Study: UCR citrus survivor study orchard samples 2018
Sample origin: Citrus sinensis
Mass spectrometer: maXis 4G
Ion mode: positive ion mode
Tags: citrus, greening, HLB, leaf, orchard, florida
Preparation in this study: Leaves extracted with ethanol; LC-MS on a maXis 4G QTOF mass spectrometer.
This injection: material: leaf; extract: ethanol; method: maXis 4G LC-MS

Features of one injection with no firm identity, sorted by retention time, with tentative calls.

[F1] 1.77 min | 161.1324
79.0530	3
81.0700	4	C6H9+
91.0529	2
93.0688	3
95.0855	5	C7H11+
105.0686	20
106.0713	2
107.0859	4	C8H11+
119.0852	24	C9H11+
120.0892	1
133.1019	8	C10H13+
146.1078	2
159.1181	1
161.1327	100	precursor
Result: Composition C12H17+; not identified further. This scan alone may not settle the call.

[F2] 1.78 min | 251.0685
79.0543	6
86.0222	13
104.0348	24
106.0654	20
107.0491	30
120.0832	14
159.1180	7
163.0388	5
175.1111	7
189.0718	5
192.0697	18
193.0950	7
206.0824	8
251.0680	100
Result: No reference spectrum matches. No confident formula. Low-mass fragments fit 107.0491 C7H7O+, 106.0654 C7H8N+, 104.0348 C3H6NO3+, 79.0543 C6H7+.

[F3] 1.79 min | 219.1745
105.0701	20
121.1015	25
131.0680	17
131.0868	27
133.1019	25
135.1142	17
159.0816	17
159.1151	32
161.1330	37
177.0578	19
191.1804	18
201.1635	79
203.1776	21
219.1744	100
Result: Composition C15H23O+; not identified further.

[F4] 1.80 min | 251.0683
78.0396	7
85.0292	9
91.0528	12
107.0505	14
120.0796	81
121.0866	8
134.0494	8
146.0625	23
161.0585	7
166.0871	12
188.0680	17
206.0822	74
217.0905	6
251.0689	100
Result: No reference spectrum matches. No confident formula. Low-mass fragments fit 121.0866 C5H13O3+, 85.0292 C4H5O2+.

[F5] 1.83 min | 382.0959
172.1336	5
177.0528	4
191.0333	13	C10H7O4+
201.1655	5
203.0341	7	C11H7O4+
219.0643	100	C12H11O4+
220.0679	8
243.0667	5
261.0764	37	C14H13O5+
262.0817	5
263.0887	3
297.1024	3
313.1407	4
382.0927	16	precursor
Result: Tentative composition C17H20NO7S+.

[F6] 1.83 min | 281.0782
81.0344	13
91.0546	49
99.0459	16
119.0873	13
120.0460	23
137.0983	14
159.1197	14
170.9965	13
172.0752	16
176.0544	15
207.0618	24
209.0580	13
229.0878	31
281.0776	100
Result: Tentative composition C15H14NaO4+. Much of the strong signal is not assigned to this ion.

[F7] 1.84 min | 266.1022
84.0438	11	C4H6NO+
91.0540	23	C7H7+ benzyl/tropylium
93.0688	4
102.0542	6	C4H8NO2+
130.0492	100	C5H8NO3+
145.0632	3
148.0612	43	C5H10NO4+ (*NC(CCC(=O)O)C(=O)O)
149.0564	3
175.0743	3
206.0826	3
220.0996	8
248.0924	3
249.1101	4
253.1031	2
Result: Likely N-Phenylacetylglutamic acid, O=C(O)CCC(NC(=O)Cc1ccccc1)C(=O)O (C13H15NO5, [M+H]+). Class: Carboxylic acids and derivatives.
Candidates for C13H15NO5 [M+H]+, with the chance of each: N-Phenylacetylglutamic acid, O=C(O)CCC(NC(=O)Cc1ccccc1)C(=O)O 0.83; something else 0.17

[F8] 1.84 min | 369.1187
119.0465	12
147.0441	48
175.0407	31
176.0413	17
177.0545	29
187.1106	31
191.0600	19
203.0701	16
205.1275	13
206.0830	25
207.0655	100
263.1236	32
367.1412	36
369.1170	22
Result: Composition C17H21O9+; not identified further. Possibly formed in the source.

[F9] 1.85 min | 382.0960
191.0315	8
192.9955	10	C9H5O3S+
203.0352	8
203.0710	14	C12H11O3+
218.1390	19
219.0652	100	C12H11O4+
220.0670	14
220.9943	11
243.0638	8
245.0848	7	C11H17O4S+
261.0770	56	C14H13O5+
262.0807	9
313.1455	11
382.0938	29	precursor
Result: Ion C17H20NO7S+, likely [M+H]+ of C17H19NO7S; structure open.

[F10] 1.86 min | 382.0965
185.0950	11
191.0338	15	C10H7O4+
192.9933	8
203.0341	12	C11H7O4+
203.1079	7
219.0650	100	C12H11O4+
220.0691	17
221.1202	7
243.0661	8	C14H11O4+
261.0760	56	C14H13O5+
262.0798	7
313.1458	14
364.0819	9
382.0975	29	precursor
Result: Tentative composition C17H20NO7S+.

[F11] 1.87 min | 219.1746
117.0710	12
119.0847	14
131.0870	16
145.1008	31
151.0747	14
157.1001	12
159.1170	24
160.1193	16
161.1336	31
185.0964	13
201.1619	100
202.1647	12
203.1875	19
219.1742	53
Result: Composition C15H23O+; not identified further.

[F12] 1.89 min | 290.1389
144.0435	3	C9H6NO+
160.0746	4
162.0530	5
188.0708	15	C11H10NO2+
218.0809	42	C12H12NO3+
219.0848	4
229.0847	8	C14H13O3+
240.1033	6
242.0816	12	C14H12NO3+
251.0686	8
272.1309	24
273.1352	4
288.0846	4
290.1395	100	precursor
Result: Tentative composition C16H20NO4+. This scan alone may not settle the call.

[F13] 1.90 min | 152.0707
93.0318	7
106.0638	8
116.0448	10
119.0353	4
125.0604	6	C7H9O2+
134.0597	100	C8H8NO+
136.0969	4
152.0673	39
Result: Likely N-Methylanthranilic Acid, CNc1ccccc1C(=O)O (C8H9NO2, [M+H]+). This scan alone may not settle the call.
Candidates for C8H9NO2 [M+H]+, with the chance of each: N-Methylanthranilic Acid, CNc1ccccc1C(=O)O 0.75; 1,3-dihydroindole-2,2-diol, OC1(O)Cc2ccccc2N1 0.04; something else 0.21

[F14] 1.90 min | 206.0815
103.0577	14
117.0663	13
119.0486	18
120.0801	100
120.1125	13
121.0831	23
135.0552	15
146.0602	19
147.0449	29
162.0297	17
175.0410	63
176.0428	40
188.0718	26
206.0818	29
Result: Ion C11H12NO3+, likely [M+H]+ of C11H11NO3; structure open.

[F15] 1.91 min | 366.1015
91.0538	5	C7H7+
147.0440	14	C9H7O2+
148.0467	4
175.0394	100	C10H7O3+
176.0414	7
177.0495	3
193.0818	5
203.0704	30	C12H11O3+
207.0647	5	C11H11O4+
217.0874	13
245.0822	83
246.0862	8
351.1091	4
366.1003	10	precursor
Result: Tentative composition C17H20NO6S+. This scan alone may not settle the call.

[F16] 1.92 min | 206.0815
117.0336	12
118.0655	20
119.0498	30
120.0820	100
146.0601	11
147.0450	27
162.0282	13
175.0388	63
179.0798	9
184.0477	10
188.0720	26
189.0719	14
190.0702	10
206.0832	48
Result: Composition C11H12NO3+; not identified further. This scan alone may not settle the call.

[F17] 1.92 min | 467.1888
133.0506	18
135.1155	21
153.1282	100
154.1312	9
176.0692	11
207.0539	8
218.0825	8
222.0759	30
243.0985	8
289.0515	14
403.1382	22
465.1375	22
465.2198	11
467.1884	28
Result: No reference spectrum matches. No confident formula. Low-mass fragments fit 153.1282 C10H17O+.

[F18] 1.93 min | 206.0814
91.0527	5
95.0487	5	C6H7O+
118.0192	6
119.0504	25
120.0809	100	C8H10N+
129.0673	7
145.0268	8
146.0606	5	C9H8NO+
147.0440	26	C9H7O2+
175.0391	52	C10H7O3+
184.0460	7
188.0665	11
189.0583	7
191.0587	8
Result: Composition C11H12NO3+; not identified further. This scan alone may not settle the call.

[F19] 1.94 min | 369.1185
85.0282	13	C4H5O2+
91.0544	41	C7H7+
147.0446	100	C9H7O2+
148.0479	11
175.0360	12
177.0550	41	C10H9O3+
193.0850	30	C11H13O3+
203.0725	35
204.0732	11
207.0675	52
235.0978	10
333.0983	8	C17H17O7+
351.1133	9
367.1315	8
Result: Composition C17H21O9+; not identified further. This scan alone may not settle the call.

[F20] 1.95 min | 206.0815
81.0701	7	C6H9+
118.0623	6
119.0475	19
120.0488	6
120.0810	100	C8H10N+
121.0870	6
146.0595	15	C9H8NO+
147.0449	25	C9H7O2+
149.0210	8
157.0392	6
175.0396	78	C10H7O3+
179.0686	10
188.0710	30	C11H10NO2+
206.0815	69	precursor
Result: Ion C11H12NO3+, likely [M+H]+ of C11H11NO3; structure open.

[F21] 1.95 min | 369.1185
91.0544	27	C7H7+
119.0480	11
147.0447	100	C9H7O2+
175.0410	9
175.0847	8
177.0547	19	C10H9O3+
193.0860	20	C11H13O3+
203.0716	30
204.0767	11
207.0663	32
272.1275	7
351.1083	17	C17H19O8+
367.1237	7
369.1193	22	precursor
Result: Ion C17H21O9+, likely [M+H]+ of C17H20O9; structure open. This scan alone may not settle the call.

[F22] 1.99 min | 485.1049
130.0496	12
175.0389	32	C10H7O3+
177.0332	24
189.0580	16
193.0495	43	C10H9O4+
205.0501	100	C11H9O4+
206.0520	16
211.0222	42	C7H8NaO6+
229.0847	13	C12H14NaO3+
249.0365	13	C10H10NaO6+
259.0950	46	C13H16NaO4+
263.0525	29	C11H12NaO6+
281.0625	27	C11H14NaO7+
485.0988	12
Result: [M+Na]+ of C22H22O11; a weak lead is Scoparin, COc1cc(-c2cc(=O)c3c(O)cc(O)c(C4OC(CO)C(O)C(O)C4O)c3o2)ccc1O or something close to it. This ion alone may not settle the call.

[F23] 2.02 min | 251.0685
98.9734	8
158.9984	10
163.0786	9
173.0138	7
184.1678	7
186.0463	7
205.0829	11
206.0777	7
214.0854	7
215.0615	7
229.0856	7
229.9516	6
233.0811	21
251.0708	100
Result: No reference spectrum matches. No confident formula.

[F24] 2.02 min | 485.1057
130.0498	17
175.0387	22	C10H7O3+
177.0342	24
189.0547	21	C11H9O3+
205.0495	100	C11H9O4+
206.0523	16
211.0214	74	C7H8NaO6+
229.0832	18	C12H14NaO3+
249.0380	22
257.0803	16	C15H13O4+
259.0959	78	C15H15O4+
263.0511	33
281.0626	37	C11H14NaO7+
483.1512	33
Result: [M+Na]+ of C22H22O11; probably Scoparin, COc1cc(-c2cc(=O)c3c(O)cc(O)c(C4OC(CO)C(O)C(O)C4O)c3o2)ccc1O or a near isomer. This ion alone may not settle the call.

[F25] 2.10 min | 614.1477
130.0485	39
174.0053	14
175.0387	19	C10H7O3+
177.0348	28	C8H7N3S+•
189.0566	18
205.0498	100	C11H9O4+
207.0641	23	C9H9N3O3+•
211.0224	31
265.0295	22
281.0631	18
340.0687	45
410.1080	71
411.1102	14
614.1458	42	precursor
Result: Tentative composition C25H32N3O11S2+.

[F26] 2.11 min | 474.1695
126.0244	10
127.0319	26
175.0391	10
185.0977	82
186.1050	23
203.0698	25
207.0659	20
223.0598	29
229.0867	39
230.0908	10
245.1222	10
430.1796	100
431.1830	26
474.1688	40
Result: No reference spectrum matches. Ranked ion formulas (unconfirmed): C23H28N3O6S+ (score 0.17, explains 91%). Mass differences fit CO2 to 430.1796.

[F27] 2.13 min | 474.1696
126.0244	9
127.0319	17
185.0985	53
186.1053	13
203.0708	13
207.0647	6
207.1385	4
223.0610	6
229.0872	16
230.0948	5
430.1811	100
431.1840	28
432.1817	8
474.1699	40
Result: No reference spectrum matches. Ranked ion formulas (unconfirmed): C23H28N3O6S+ (score 0.18, explains 87%). Mass differences fit CO2 to 430.1811.

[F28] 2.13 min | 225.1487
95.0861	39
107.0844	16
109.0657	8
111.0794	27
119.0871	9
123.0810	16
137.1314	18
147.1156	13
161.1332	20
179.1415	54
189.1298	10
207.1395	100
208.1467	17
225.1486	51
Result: Composition C13H21O3+; not identified further. This scan alone may not settle the call.

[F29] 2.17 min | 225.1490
95.0864	15	C7H11+
111.0818	23
119.0865	10
121.1010	11	C9H13+
123.0817	14
135.1165	15	C10H15+
137.1345	15
147.1178	20	C11H15+
161.1333	23	C12H17+
179.1425	45	C12H19O+
189.1276	20	C13H17O+
207.1384	100	C13H19O2+
208.1432	27
225.1474	56	precursor
Result: Composition C13H21O3+; not identified further. This scan alone may not settle the call.
Candidates for C13H20O3 [M+H]+, with the chance of each: Cadopherone D, CCC(C)C1=C2C(=O)OCC2C(C)C(C)O1 0.09; Cadopherone A, CCC(C)C1=C2C(=O)OC(C)C(C)C2CO1 0.06; CC(=O)C=CC12OC1(C)CC(O)CC2(C)C 0.04; something else 0.81
